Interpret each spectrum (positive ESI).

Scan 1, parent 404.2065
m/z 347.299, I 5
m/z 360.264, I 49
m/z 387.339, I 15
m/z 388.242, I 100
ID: Tentative composition C22H30NO6+. A better scan would help confirm this. Much of the strong signal is not assigned to this ion. RT = 7.5 min

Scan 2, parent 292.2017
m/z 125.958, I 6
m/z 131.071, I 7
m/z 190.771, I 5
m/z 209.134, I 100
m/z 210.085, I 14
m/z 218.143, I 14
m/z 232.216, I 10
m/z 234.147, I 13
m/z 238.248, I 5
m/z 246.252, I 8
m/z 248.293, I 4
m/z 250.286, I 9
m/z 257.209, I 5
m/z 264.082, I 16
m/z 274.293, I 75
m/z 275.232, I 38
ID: Ion formula C16H26N3O2+; adduct and structure open. A better scan would help confirm this. RT = 7.9 min

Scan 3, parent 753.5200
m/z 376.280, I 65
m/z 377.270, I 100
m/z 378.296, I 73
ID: Formula candidates: C46H74O6P+ 0.11. RT = 8.1 min

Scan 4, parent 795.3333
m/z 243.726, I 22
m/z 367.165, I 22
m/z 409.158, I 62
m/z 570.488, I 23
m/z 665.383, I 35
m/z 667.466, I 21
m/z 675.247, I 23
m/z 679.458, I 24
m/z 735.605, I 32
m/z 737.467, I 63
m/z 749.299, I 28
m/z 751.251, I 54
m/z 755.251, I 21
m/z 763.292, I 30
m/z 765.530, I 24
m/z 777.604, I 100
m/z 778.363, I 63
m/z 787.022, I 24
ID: Tentative composition C44H52NaO12+. This ion alone may not settle the call. RT = 8.2 min

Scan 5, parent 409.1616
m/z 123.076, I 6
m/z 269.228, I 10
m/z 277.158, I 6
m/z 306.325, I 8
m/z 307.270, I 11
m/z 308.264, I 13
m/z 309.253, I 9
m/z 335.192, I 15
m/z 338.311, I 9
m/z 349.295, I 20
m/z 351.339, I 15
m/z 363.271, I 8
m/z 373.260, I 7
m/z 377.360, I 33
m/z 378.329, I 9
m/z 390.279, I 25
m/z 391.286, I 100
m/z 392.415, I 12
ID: Tentative composition C22H26NaO6+. RT = 8.3 min

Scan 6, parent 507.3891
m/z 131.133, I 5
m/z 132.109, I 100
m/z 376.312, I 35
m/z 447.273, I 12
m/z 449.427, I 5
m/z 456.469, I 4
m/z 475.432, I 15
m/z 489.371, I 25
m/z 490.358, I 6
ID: Tentative composition C28H51N4O4+. A better scan would help confirm this. RT = 8.4 min

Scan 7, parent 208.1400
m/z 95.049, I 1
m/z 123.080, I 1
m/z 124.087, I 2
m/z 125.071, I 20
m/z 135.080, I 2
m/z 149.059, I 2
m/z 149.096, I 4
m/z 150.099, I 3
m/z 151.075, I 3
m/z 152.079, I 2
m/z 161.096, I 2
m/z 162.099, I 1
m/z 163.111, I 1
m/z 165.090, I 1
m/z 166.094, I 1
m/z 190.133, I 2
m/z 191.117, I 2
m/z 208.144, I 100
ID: Neutral losses: C4H8 to 152.079. RT = 8.7 min

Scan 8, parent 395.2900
m/z 116.129, I 6
m/z 119.049, I 45, ion C8H7O+
m/z 146.063, I 6
m/z 205.069, I 6
m/z 253.128, I 6
m/z 261.146, I 8
m/z 376.258, I 10
m/z 378.265, I 100, ion C22H36NO4+ (NH3 lost)
ID: Tentative composition C22H39N2O4+. Estimated probability 0.53. RT = 8.8 min

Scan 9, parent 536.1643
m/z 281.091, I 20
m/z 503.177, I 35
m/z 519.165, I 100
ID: Reads as siloxane background ion. A better scan would help confirm this. Estimated probability 0.93. RT = 8.8 min

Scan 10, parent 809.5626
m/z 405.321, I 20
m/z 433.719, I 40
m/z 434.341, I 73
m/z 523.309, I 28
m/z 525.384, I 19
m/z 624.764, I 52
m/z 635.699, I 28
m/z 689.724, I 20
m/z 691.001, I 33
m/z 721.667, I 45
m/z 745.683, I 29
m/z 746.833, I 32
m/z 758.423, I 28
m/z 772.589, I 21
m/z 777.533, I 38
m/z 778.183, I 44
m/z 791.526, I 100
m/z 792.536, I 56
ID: Neutral losses: NH3 to 792.536, CH4O to 777.533. RT = 9.0 min

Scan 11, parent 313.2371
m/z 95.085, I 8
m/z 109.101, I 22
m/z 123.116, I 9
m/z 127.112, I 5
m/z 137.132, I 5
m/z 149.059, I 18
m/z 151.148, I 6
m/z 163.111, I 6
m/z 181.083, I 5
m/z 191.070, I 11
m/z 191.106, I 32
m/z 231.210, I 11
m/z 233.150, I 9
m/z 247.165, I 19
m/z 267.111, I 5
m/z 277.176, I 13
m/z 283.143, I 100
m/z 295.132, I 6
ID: C18H33O4+; most likely C18H32O4 as [M+H]+. No structure assigned. RT = 9.3 min

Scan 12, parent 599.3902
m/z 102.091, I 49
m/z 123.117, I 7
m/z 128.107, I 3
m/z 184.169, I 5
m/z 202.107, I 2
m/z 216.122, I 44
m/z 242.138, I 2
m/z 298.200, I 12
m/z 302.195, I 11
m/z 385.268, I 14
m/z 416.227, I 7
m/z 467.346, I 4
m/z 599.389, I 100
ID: Fragments with one fitting formula: 123.117 C9H15+. Formula candidates: C31H55N2O9+ 0.08. RT = 9.3 min

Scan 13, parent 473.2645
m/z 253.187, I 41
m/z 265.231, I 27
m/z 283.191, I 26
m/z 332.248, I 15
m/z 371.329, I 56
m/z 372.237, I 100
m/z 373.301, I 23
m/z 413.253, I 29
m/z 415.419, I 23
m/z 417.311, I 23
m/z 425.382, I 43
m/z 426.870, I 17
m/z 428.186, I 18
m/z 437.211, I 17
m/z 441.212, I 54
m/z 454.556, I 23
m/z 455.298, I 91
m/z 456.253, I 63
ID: Neutral losses: C2H8NO4P to 332.248. RT = 9.4 min

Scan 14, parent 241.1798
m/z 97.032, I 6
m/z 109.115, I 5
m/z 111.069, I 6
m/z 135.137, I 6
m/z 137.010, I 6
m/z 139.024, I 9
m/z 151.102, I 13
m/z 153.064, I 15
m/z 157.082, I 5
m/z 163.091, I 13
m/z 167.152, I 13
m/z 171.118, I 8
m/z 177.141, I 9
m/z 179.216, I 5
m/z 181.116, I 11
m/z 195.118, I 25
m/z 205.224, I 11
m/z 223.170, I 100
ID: Tentative composition C14H25O3+. Much of the strong signal is not assigned to this ion. RT = 9.4 min

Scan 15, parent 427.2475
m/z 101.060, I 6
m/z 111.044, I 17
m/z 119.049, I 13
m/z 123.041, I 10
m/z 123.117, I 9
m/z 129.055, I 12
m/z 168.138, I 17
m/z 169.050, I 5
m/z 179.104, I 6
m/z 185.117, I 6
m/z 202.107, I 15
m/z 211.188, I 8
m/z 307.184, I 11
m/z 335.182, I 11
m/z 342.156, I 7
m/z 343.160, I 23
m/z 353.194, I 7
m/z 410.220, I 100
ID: Neutral losses: NH3 to 410.220. Fragments with one fitting formula: 123.117 C9H15+. RT = 9.5 min

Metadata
Species: Homo sapiens
MS platform: LTQ Orbitrap Velos
Study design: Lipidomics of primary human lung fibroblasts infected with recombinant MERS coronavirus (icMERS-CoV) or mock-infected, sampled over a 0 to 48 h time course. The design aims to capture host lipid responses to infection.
Treatment: icMERS-CoV infection
Method: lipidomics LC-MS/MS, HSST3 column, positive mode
Material: primary lung fibroblasts
Time: 12 h
Study: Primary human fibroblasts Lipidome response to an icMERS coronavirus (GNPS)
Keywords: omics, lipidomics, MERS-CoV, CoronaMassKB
